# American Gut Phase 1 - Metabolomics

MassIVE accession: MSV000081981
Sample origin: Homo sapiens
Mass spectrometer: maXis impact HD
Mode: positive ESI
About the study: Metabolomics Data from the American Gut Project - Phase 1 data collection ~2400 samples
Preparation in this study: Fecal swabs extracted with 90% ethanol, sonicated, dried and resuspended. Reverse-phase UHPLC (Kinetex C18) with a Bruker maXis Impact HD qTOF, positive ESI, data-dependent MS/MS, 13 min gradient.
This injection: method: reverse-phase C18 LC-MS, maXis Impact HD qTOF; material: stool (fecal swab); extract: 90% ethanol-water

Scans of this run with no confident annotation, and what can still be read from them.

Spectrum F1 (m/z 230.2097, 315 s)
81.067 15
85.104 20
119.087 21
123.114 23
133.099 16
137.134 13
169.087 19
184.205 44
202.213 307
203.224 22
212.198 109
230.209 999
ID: Mass differences fit H2O to 212.198, CO to 202.213.

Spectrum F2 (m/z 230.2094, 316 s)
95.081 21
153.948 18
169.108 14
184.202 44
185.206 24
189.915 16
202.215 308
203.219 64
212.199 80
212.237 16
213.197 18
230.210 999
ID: Mass differences fit H2O to 212.199, CO to 202.215.

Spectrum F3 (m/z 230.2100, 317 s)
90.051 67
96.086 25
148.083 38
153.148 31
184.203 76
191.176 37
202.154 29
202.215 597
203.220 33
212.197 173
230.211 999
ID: Best ion formula, uncertain: C13H28NO2+. This scan alone may not settle the call.

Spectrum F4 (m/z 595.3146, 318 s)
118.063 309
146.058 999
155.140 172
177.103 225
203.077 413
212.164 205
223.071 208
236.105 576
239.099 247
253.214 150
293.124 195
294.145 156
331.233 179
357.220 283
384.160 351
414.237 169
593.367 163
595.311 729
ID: No confident match or formula.

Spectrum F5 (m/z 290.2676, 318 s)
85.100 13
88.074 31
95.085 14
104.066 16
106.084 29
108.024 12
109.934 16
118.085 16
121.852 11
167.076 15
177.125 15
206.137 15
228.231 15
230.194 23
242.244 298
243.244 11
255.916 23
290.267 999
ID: Ion formula C16H36NO3+; adduct and structure open. This scan alone may not settle the call.

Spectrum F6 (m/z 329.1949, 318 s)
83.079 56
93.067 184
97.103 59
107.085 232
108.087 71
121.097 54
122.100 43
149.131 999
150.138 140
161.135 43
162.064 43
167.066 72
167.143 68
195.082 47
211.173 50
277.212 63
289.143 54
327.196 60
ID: Best ion formula, uncertain: C17H29O6+. This scan alone may not settle the call. Much of the strong signal is not assigned to this ion.

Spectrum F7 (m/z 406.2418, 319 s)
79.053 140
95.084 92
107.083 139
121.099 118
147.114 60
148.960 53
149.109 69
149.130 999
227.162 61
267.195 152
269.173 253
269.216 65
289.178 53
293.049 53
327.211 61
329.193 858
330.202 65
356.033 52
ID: Best ion formula, uncertain: C19H36NO8+. This scan alone may not settle the call. Much of the strong signal is not assigned to this ion.

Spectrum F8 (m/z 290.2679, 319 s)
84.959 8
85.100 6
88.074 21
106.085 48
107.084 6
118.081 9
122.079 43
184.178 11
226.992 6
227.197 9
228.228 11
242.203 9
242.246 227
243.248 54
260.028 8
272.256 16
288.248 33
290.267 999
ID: C16H36NO3+; most likely C16H35NO3 as [M+H]+. No structure assigned. This scan alone may not settle the call. Confidence 0.74.
Peak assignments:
  242.246 C15H32NO+ (loss of CH4O2)
  272.256 C16H34NO2+ (loss of H2O)
  290.267 C16H36NO3+ precursor

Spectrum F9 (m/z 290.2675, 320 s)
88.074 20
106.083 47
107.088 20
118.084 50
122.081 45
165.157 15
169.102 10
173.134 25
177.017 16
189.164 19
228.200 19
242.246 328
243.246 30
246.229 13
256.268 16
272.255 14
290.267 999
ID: Ion formula C16H36NO3+; adduct and structure open. This scan alone may not settle the call. Confidence 0.94.
Peak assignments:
  122.081 C4H12NO3+
  242.246 C15H32NO+ (loss of CH4O2)
  290.267 C16H36NO3+ precursor
Possible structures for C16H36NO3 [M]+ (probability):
  dodecyl-hydroxy-bis(2-hydroxyethyl)azanium, CCCCCCCCCCCC[N+](O)(CCO)CCO: 0.30
  something else: 0.70

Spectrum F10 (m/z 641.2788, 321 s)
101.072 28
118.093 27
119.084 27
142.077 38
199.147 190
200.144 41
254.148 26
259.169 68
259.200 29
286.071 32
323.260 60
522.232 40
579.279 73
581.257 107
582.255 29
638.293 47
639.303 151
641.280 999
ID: Best ion formula, uncertain: C29H46NaO14+. This scan alone may not settle the call. Confidence 0.68.
Peak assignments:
  142.077 C11H10+•
  199.147 C15H19+
  259.169 C17H23O2+
  522.232 C23H38O13+•
  579.279 C28H44NaO11+ (loss of CH2O3)
  581.257 C27H42NaO12+ (loss of C2H4O2)
  641.280 C29H46NaO14+ precursor

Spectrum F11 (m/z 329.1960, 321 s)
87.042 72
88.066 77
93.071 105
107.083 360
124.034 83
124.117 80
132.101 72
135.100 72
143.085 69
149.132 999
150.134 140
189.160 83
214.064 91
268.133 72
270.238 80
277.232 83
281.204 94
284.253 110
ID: C17H29O6+; most likely C17H28O6 as [M+H]+. No structure assigned. Class: Carboxylic acids and derivatives. This scan alone may not settle the call. Confidence 0.84.
Peak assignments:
  143.085 C11H11+
  149.132 C11H17+

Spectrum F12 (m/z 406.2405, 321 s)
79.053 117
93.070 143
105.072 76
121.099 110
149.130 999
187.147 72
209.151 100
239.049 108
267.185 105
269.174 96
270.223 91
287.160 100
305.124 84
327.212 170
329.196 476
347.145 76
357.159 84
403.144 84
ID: Best ion formula, uncertain: C19H36NO8+. This scan alone may not settle the call. Much of the strong signal is not assigned to this ion.

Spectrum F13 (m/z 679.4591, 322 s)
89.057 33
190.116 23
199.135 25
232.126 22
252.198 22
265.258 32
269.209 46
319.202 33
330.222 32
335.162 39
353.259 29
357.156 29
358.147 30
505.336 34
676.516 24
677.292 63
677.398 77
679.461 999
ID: Best ion formula, uncertain: C33H68NaO12+. This ion alone may not settle the call.

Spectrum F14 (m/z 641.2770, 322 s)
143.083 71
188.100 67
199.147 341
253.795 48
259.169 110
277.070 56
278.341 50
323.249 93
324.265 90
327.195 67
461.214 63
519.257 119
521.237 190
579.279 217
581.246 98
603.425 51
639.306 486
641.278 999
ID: Best ion formula, uncertain: C29H46NaO14+. This scan alone may not settle the call. Confidence 0.56.
Peak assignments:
  199.147 C15H19+
  259.169 C17H23O2+
  277.070 C14H13O6+
  327.195 C21H27O3+
  461.214 C23H34NaO8+
  579.279 C28H44NaO11+ (loss of CH2O3)
  641.278 C29H46NaO14+ precursor

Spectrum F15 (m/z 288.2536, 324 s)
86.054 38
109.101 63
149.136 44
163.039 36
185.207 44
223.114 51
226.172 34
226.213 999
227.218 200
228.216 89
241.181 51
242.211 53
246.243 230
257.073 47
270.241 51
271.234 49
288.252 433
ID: Ion formula C16H34NO3+; adduct and structure open. This scan alone may not settle the call. Much of the strong signal is not assigned to this ion.
